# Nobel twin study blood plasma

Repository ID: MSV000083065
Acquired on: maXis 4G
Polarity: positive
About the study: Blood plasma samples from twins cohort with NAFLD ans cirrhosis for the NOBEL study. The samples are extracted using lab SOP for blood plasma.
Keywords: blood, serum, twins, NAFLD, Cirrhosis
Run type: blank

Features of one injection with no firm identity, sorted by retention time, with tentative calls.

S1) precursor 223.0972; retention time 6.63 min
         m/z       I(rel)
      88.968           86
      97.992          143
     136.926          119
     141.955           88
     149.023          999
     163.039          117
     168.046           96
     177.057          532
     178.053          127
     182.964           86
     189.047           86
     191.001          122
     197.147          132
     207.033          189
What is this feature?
Tentatively Diethyl phthalate, CCOC(=O)c1ccccc1C(=O)OCC (C12H14O4, [M+H]+).

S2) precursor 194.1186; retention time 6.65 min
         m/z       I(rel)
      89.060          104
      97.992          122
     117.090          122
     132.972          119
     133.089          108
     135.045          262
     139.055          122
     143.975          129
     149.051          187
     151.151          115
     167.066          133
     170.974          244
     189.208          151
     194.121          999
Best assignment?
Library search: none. No formula scored well. Losses from the precursor: C3H9N to 135.045. Small ions: 89.060 C4H9O2+. Often a marker: 89.060 (polyethylene glycol unit); isomers are possible.

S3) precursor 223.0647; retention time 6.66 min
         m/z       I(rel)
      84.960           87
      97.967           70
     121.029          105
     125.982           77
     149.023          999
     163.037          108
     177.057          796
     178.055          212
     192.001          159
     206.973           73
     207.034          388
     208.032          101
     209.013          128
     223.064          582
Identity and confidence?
Probably not a sample metabolite as such: calcium adduct ion, CaC10H15O3+. A better scan would help confirm this. Confidence 0.76.

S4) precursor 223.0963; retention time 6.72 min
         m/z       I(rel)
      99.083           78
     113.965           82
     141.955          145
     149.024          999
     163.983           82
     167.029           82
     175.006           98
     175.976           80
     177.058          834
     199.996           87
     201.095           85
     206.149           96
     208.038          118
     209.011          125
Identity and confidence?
Tentatively Diethyl phthalate, CCOC(=O)c1ccccc1C(=O)OCC or a related isomer (C12H14O4, [M+H]+).

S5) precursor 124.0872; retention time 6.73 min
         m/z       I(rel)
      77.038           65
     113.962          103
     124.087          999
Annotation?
Ion formula probably C6H10N3+. A better scan would help confirm this.

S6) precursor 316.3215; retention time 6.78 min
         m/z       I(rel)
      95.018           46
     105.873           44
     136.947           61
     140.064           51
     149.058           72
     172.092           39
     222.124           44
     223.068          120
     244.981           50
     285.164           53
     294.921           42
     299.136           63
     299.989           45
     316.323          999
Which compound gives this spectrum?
Ion formula probably C19H42NO2+.

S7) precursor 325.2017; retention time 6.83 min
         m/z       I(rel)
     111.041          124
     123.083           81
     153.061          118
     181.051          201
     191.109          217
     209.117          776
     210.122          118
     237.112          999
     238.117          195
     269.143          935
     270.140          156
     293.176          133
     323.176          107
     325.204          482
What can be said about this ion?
Ion formula probably C18H29O5+. A better scan would help confirm this.

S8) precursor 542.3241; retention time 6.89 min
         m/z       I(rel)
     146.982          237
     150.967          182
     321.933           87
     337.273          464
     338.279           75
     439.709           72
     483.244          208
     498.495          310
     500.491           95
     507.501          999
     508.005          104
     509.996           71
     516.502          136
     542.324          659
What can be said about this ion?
Ion formula probably C26H50NNaO7P+. A better scan would help confirm this.

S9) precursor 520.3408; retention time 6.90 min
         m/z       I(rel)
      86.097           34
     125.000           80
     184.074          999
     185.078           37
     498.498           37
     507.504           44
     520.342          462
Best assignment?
Likely the lipid LPC 18:2 (C26H50NO7P, [M+H]+). Confidence 0.84.
Peak formulas, by exact mass: m/z 520.342 C26H51NO7P+ precursor | m/z 184.074 C5H15NO4P+ | m/z 125.000 C2H6O4P+

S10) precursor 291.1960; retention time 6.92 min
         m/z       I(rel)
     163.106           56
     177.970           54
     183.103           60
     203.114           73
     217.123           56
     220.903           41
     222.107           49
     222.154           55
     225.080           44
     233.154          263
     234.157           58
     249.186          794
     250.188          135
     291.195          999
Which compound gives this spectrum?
The ion is C18H27O3+. A better scan would help confirm this. Confidence 0.97.
Peak formulas, by exact mass: m/z 291.195 C18H27O3+ precursor | m/z 249.186 C16H25O2+ loss of C2H2O | m/z 233.154 C15H21O2+ loss of C3H6O | m/z 217.123 C14H17O2+ loss of C4H10O | m/z 183.103 C10H15O3+
Ranked candidates for C18H26O3 [M+H]+: 9% Octinoxate, CCCCC(CC)COC(=O)C=Cc1ccc(OC)cc1 | 5% COc1cc(C)c(OC(C)=O)c2c1C(C)CCC2C(C)C | 86% something else

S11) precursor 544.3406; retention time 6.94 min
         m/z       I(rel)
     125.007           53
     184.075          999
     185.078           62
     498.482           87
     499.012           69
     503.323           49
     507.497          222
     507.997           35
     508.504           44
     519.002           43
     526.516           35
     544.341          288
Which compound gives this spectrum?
A weak lead: LPC 20:4, C28H50NO7P, [M+H]+. Confidence 0.58.
Peak formulas, by exact mass: m/z 544.341 C28H51NO7P+ precursor | m/z 184.075 C5H15NO4P+

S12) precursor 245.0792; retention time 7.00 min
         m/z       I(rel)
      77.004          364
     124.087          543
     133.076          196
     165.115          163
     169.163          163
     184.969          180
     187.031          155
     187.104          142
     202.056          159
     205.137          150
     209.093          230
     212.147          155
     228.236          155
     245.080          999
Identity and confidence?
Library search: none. No formula scored well. Small ions: 133.076 C8H9N2+, 124.087 C6H10N3+.

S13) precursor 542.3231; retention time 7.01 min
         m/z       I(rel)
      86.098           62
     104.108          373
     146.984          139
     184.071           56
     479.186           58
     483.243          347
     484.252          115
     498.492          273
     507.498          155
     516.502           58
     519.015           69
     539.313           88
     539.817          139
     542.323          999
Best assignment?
The ion is C26H50NNaO7P+. Another ion of the same compound would help confirm this.

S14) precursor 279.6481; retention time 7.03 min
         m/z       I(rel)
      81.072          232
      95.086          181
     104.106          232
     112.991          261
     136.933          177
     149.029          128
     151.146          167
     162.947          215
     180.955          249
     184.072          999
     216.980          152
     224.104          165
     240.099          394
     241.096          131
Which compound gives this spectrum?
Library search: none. No formula scored well.

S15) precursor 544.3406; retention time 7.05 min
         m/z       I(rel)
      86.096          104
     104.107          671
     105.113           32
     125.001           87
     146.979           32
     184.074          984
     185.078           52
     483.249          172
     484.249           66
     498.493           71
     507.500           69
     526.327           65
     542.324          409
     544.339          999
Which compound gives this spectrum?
Likely the lipid LPC 20:4 (C28H50NO7P, [M+H]+). Confidence 0.71.
Peak formulas, by exact mass: m/z 544.339 C28H51NO7P+ precursor | m/z 184.074 C5H15NO4P+ | m/z 125.001 C2H6O4P+ | m/z 104.107 C5H14NO+

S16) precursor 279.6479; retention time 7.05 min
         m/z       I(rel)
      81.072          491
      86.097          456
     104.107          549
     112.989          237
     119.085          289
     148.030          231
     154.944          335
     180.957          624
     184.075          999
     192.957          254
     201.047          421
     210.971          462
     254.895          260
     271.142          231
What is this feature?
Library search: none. No formula scored well.

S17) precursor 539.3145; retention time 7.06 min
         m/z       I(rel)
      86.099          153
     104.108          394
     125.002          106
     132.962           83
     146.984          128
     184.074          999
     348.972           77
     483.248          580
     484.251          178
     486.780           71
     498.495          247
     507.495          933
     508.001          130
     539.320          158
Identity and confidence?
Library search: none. No formula scored well. Small ions: 104.108 C5H14NO+. Often a marker: 104.108 (choline); isomers are possible.

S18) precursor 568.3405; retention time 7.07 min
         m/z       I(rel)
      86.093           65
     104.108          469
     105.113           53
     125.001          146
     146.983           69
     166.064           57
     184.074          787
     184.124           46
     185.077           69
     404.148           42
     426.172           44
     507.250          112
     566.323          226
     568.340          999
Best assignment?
A weak lead: LPC 22:6, C30H50NO7P, [M+H]+. A better scan would help confirm this. Confidence 0.65.
Peak formulas, by exact mass: m/z 568.340 C30H51NO7P+ precursor | m/z 184.074 C5H15NO4P+ | m/z 166.064 C5H13NO3P+ | m/z 125.001 C2H6O4P+ | m/z 104.108 C5H14NO+

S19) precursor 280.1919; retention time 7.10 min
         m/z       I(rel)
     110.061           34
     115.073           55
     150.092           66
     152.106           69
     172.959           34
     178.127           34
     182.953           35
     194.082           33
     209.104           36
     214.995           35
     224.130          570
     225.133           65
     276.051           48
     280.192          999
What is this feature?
The ion is C16H26NO3+. A better scan would help confirm this.

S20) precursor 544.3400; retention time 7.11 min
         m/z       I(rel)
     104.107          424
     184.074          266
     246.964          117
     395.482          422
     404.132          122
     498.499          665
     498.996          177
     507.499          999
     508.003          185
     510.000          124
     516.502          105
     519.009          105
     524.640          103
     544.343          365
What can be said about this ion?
Ion formula probably C28H51NO7P+. Much of the strong signal is not assigned to this ion.

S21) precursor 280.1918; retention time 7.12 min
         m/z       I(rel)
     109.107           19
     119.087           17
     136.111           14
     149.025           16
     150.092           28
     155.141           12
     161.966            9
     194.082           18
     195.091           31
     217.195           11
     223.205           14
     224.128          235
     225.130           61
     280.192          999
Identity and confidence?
Likely formula C16H25NO3 ([M+H]+, ion C16H26NO3+). A better scan would help confirm this. Confidence 0.71.
Peak formulas, by exact mass: m/z 280.192 C16H26NO3+ precursor | m/z 224.128 C12H18NO3+ loss of C4H8 | m/z 194.082 C10H12NO3+ loss of C6H14 | m/z 150.092 C9H12NO+ | m/z 119.087 C9H11+
Ranked candidates for C16H25NO3 [M+H]+: 11% Axomadol, COc1cccc(C2(O)CC(O)CCC2CN(C)C)c1 | 89% something else

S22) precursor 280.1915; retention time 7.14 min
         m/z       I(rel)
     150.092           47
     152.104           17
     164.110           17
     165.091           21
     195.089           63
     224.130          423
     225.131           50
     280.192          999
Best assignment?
Likely formula C16H25NO3 ([M+H]+, ion C16H26NO3+). A better scan would help confirm this. Confidence 0.71.
Peak formulas, by exact mass: m/z 280.192 C16H26NO3+ precursor | m/z 224.130 C12H18NO3+ loss of C4H8 | m/z 195.089 C10H13NO3+• | m/z 165.091 C10H13O2+ | m/z 150.092 C9H12NO+
Ranked candidates for C16H25NO3 [M+H]+: 11% Axomadol, COc1cccc(C2(O)CC(O)CCC2CN(C)C)c1 | 89% something else

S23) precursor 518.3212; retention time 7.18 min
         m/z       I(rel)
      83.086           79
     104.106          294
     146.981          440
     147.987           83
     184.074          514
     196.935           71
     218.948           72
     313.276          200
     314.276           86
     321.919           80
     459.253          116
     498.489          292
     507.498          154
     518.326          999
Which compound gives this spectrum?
The ion is C24H50NNaO7P+.

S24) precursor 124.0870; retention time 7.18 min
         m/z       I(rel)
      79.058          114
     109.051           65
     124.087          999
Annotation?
Ion formula probably C6H10N3+. A better scan would help confirm this.

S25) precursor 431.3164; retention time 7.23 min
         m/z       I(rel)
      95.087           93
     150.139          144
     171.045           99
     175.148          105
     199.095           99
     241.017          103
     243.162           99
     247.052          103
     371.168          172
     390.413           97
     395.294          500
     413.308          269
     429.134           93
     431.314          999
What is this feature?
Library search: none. No formula scored well. Losses from the precursor: H2O to 413.308.

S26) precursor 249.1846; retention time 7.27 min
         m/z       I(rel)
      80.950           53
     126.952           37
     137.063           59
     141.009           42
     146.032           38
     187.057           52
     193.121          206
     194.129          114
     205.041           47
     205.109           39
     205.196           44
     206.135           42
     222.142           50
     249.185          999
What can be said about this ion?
The ion is C16H25O2+. A better scan would help confirm this.

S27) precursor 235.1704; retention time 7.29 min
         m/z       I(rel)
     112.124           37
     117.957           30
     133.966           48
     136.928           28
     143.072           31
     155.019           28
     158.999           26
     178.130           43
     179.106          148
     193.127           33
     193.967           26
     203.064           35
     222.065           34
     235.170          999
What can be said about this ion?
The ion is C15H23O2+. A better scan would help confirm this.

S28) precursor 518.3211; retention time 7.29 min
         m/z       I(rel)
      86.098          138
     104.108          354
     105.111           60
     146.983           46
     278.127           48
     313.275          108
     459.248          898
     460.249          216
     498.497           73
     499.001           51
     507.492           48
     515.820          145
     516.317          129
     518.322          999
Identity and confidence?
A weak lead: LPC 16:0, C24H50NO7P, [M+Na]+. Confidence 0.54.
Peak formulas, by exact mass: m/z 459.248 C21H41NaO7P+ loss of C3H9N | m/z 313.275 C19H37O3+ | m/z 146.983 C2H5NaO4P+ | m/z 104.108 C5H14NO+

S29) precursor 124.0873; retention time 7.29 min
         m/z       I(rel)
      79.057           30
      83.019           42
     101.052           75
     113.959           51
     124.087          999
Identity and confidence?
Ion formula probably C6H10N3+.
